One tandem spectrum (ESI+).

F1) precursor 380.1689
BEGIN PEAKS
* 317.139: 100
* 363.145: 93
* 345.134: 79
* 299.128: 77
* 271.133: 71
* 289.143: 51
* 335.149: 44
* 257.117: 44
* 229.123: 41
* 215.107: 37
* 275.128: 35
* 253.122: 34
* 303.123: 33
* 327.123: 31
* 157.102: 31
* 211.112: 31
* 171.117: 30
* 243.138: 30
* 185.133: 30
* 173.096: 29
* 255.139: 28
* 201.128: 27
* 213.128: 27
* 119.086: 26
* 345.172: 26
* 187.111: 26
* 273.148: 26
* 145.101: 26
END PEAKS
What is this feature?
By mass alone: 171.117 C13H15+, 119.086 C9H11+. RT 4.8 min.

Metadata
Source given for the study: environmental samples
Acquired on: Q Exactive
Study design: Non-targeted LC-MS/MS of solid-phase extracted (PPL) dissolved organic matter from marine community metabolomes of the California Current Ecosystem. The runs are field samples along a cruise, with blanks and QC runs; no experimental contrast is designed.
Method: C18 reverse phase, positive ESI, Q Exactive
Latitude and longitude as deposited: 34.85 N, 121.50 W
Material: seawater dissolved organic matter
Extract: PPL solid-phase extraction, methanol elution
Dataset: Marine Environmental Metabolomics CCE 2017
